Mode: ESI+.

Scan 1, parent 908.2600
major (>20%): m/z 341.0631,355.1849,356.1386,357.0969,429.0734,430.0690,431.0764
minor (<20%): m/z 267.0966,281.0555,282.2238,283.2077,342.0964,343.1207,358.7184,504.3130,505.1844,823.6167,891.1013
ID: Reads as siloxane background ion. A better scan would help confirm this. (p = 0.93). Eluted at 1450 s.

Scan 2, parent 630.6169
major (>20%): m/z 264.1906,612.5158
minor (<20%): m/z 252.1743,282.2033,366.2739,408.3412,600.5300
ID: Ion formula C42H80NO2+; adduct and structure open. A better scan would help confirm this. Some main peaks are unassigned, so the spectrum may be mixed. Eluted at 1467 s.

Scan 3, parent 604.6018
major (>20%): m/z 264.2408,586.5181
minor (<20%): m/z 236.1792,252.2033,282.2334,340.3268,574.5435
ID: Ion formula C40H78NO2+; adduct and structure open. A better scan would help confirm this. Some main peaks are unassigned, so the spectrum may be mixed. Eluted at 1469 s.

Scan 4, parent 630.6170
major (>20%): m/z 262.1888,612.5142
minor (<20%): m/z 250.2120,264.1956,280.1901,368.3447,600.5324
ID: Ion formula C42H80NO2+; adduct and structure open. A better scan would help confirm this. Some main peaks are unassigned, so the spectrum may be mixed. Eluted at 1477 s.

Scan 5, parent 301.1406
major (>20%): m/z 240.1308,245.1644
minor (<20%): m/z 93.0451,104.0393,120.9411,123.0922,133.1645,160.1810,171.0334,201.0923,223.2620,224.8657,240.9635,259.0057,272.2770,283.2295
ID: Ion formula C16H22NaO4+; adduct and structure open. This ion alone may not settle the call. Some main peaks are unassigned, so the spectrum may be mixed. Eluted at 1479 s.

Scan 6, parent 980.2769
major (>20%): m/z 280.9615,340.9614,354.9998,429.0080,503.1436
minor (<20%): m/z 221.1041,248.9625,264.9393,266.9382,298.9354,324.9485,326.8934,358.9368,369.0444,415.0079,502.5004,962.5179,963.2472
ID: Reads as siloxane background ion. A better scan would help confirm this. (p = 0.93). Eluted at 1482 s.

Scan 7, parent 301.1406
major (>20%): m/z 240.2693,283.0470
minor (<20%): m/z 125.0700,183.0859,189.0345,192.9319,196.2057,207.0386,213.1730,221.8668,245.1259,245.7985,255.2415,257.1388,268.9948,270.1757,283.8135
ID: Ion formula C16H22NaO4+; adduct and structure open. This ion alone may not settle the call. Some main peaks are unassigned, so the spectrum may be mixed. Eluted at 1488 s.

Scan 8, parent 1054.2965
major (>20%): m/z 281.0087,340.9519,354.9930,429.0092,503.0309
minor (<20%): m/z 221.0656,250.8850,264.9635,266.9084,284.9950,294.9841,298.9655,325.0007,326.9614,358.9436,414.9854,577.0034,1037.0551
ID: Reads as siloxane background ion. A better scan would help confirm this. (p = 0.93). Eluted at 1501 s.

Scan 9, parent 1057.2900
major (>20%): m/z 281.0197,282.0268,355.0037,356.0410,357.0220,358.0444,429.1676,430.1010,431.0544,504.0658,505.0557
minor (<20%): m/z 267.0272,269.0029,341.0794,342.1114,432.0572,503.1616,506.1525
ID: Reads as siloxane background ion. A better scan would help confirm this. (p = 0.93). Eluted at 1501 s.

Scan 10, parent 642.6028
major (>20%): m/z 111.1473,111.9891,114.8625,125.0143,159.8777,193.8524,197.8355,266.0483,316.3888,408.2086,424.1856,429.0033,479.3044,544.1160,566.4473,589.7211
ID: Ion formula probably C39H80NO5+. A better scan would help confirm this. Eluted at 1505 s.

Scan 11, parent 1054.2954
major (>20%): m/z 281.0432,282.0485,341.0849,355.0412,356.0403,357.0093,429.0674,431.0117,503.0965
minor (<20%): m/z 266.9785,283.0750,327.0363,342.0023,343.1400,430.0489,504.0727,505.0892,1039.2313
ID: Reads as siloxane background ion. A better scan would help confirm this. (p = 0.93). Eluted at 1508 s.

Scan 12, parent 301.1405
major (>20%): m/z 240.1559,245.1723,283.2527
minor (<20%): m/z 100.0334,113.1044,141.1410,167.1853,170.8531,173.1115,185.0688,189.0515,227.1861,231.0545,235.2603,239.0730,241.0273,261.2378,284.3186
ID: Ion formula C16H22NaO4+; adduct and structure open. This ion alone may not settle the call. Some main peaks are unassigned, so the spectrum may be mixed. Eluted at 1508 s.

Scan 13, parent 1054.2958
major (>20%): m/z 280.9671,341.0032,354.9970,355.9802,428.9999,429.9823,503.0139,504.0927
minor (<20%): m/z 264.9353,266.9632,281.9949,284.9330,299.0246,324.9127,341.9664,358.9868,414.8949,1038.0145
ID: Reads as siloxane background ion. A better scan would help confirm this. (p = 0.93). Eluted at 1510 s.

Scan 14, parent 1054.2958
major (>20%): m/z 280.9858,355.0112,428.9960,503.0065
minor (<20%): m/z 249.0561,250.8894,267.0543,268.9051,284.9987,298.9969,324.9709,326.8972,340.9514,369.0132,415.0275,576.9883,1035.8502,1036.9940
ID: Reads as siloxane background ion. A better scan would help confirm this. (p = 0.93). Eluted at 1510 s.

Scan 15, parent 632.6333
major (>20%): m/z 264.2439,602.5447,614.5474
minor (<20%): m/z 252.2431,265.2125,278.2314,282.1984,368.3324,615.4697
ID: Ion formula C42H82NO2+; adduct and structure open. A better scan would help confirm this. Some main peaks are unassigned, so the spectrum may be mixed. Eluted at 1514 s.

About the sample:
Sample origin: Homo sapiens
Acquired on: LTQ Velos ETD
Run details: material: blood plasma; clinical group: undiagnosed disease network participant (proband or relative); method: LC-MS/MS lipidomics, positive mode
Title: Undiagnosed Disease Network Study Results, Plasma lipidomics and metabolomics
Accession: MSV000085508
